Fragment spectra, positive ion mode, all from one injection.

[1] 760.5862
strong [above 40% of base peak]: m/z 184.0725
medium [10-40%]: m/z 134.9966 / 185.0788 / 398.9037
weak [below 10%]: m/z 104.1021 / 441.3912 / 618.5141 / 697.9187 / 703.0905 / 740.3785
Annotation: Probably PC 34:1, C42H82NO8P, as [M+H]+. RT = 5.9 min.
Peaks:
- 441.3912: C27H53O4+

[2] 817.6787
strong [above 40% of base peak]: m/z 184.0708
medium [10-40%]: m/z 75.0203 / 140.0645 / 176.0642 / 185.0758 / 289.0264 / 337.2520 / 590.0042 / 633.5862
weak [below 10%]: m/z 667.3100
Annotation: Probably PC O-38:2, C46H90NO7P, as [M+NH4]+. RT = 6.6 min.
Peaks:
- 633.5862: C40H77N2O3+

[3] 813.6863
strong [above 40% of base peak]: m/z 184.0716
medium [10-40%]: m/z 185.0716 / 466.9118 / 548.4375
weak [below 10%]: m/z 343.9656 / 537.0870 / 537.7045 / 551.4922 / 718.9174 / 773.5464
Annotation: Tentative composition C47H94N2O6P+. RT = 6.7 min.
Peaks:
- 548.4375: C30H63NO5P+

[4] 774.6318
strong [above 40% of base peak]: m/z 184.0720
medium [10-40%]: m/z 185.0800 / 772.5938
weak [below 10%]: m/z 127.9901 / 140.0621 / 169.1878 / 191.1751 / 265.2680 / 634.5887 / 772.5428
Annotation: Tentatively the lipid PC O-36:1 (C44H88NO7P, [M+H]+). A better scan would help confirm this. RT = 7.3 min.
Peaks:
- 185.0800: C9H13O4+
- 634.5887: C37H81NO4P+

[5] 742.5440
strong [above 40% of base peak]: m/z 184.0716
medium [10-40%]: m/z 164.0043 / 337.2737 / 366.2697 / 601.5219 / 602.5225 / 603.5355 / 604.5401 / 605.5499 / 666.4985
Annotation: Tentative composition C41H77NO8P+. A better scan would help confirm this. RT = 7.9 min.
Peaks:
- 337.2737: C21H37O3+
- 601.5219: C39H69O4+
- 602.5225: C35H73NO4P+
- 603.5355: C39H71O4+
- 605.5499: C39H73O4+

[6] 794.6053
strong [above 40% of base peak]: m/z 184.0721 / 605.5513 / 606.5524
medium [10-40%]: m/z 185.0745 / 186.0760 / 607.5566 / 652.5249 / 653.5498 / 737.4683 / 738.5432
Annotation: Probably PC O-38:5, C46H84NO7P, as [M+H]+. RT = 8.0 min.
Peaks:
- 605.5513: C39H73O4+
- 606.5524: C35H77NO4P+
- 652.5249: C35H75NO7P+
- 738.5432: C42H77NO7P+ loss of C4H8

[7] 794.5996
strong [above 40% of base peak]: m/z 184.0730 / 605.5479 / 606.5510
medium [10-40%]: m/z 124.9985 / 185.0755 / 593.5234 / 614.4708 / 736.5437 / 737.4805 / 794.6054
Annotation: Tentatively the lipid PC O-38:5 (C46H84NO7P, [M+H]+). A better scan would help confirm this. RT = 8.2 min.
Peaks:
- 124.9985: C2H6O4P+
- 605.5479: C39H73O4+
- 606.5510: C35H77NO4P+
- 794.6054: precursor

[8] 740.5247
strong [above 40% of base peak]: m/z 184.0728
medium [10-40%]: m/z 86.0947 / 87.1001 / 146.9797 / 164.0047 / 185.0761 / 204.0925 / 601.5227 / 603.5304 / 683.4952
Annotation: Tentative composition C41H75NO8P+. RT = 8.3 min.
Peaks:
- 86.0947: C5H12N+
- 603.5304: C39H71O4+
- 683.4952: C39H72O7P+ loss of C2H3NO

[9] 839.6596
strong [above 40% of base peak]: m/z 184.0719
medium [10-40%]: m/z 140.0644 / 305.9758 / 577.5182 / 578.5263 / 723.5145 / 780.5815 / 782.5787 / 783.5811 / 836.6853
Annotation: Tentative composition C48H92N2O7P+. A better scan would help confirm this. RT = 8.9 min.
Peaks:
- 578.5263: C33H73NO4P+
- 780.5815: C45H83NO7P+ loss of C3H9N

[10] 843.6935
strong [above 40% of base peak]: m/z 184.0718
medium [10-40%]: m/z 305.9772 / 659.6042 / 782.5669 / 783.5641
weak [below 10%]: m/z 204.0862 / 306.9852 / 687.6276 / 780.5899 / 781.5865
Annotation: Probably PC O-40:3, C48H92NO7P, as [M+NH4]+. RT = 9.1 min

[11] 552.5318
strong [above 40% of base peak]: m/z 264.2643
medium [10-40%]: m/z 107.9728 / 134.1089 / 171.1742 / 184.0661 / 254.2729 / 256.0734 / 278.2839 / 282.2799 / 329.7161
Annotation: Tentative composition C35H70NO3+. Some main peaks are unassigned, so the spectrum may be mixed. RT = 9.2 min

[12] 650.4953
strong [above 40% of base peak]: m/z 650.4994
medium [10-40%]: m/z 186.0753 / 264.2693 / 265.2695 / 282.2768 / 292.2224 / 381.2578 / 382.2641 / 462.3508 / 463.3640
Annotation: Tentative composition C36H69NNaO7+. This ion alone may not settle the call. RT = 9.8 min

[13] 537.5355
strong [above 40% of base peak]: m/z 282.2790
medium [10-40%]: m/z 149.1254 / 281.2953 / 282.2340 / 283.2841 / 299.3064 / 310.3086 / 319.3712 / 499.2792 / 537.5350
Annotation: Tentative composition C34H69N2O2+. RT = 10.4 min.
Possible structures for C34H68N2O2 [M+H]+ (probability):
- N-[2-(hexadecanoylamino)ethyl]hexadecanamide, CCCCCCCCCCCCCCCC(=O)NCCNC(=O)CCCCCCCCCCCCCCC, p=0.20
- 2-hexyl-N-[2-(2-hexyldecanoylamino)ethyl]decanamide, CCCCCCCCC(CCCCCC)C(=O)NCCNC(=O)C(CCCCCC)CCCCCCCC, p=0.04
- other, p=0.76
Peaks:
- 281.2953: C18H37N2+
- 282.2790: C18H36NO+
- 299.3064: C18H39N2O+
- 310.3086: C20H40NO+
- 537.5350: precursor

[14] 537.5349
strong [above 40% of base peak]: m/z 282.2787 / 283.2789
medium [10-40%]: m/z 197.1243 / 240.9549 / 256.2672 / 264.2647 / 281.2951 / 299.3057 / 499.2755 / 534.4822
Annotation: Tentative composition C34H69N2O2+. A better scan would help confirm this. Some main peaks are unassigned, so the spectrum may be mixed. RT = 10.4 min

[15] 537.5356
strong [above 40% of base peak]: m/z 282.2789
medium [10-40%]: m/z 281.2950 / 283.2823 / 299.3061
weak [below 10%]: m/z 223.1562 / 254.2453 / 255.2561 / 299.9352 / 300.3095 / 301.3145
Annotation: [M+H]+ of C34H68N2O2; a weak lead is N-[2-(hexadecanoylamino)ethyl]hexadecanamide, CCCCCCCCCCCCCCCC(=O)NCCNC(=O)CCCCCCCCCCCCCCC or something close to it. Likely class: Fatty Acyls. RT = 10.5 min.
Possible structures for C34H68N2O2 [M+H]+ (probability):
- N-[2-(hexadecanoylamino)ethyl]hexadecanamide, CCCCCCCCCCCCCCCC(=O)NCCNC(=O)CCCCCCCCCCCCCCC, p=0.65
- other, p=0.35
Peaks:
- 281.2950: C18H37N2+
- 282.2789: C18H36NO+
- 299.3061: C18H39N2O+

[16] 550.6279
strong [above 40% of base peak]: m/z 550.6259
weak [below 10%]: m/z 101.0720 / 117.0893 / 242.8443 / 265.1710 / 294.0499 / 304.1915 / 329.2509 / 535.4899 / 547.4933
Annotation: Tentative composition C38H80N+. RT = 10.7 min

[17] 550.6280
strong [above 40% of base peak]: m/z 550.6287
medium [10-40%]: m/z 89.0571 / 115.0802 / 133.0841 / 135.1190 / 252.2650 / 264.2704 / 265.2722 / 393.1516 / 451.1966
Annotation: Tentative composition C38H80N+. RT = 11.0 min

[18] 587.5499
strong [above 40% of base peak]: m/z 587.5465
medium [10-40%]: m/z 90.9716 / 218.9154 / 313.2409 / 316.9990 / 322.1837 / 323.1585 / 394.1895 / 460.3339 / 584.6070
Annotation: Tentative composition C36H72N2NaO2+. This ion alone may not settle the call. Some main peaks are unassigned, so the spectrum may be mixed. RT = 11.5 min

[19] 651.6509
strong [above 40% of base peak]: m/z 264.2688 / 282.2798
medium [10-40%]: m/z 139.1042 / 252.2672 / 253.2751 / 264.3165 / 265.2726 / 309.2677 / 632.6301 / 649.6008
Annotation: Tentative composition C42H84NO3+. What was isolated is the M+1 isotope of that ion. RT = 12.9 min

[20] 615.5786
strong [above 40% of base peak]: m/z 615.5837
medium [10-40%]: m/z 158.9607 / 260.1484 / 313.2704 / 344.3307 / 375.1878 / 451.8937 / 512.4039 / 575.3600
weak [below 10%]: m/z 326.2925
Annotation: Tentative composition C38H76N2NaO2+. This ion alone may not settle the call. RT = 13.1 min

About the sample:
Mass spectrometer: maXis
This injection: run type: blank
Project: 3D WinCF Tubes
MassIVE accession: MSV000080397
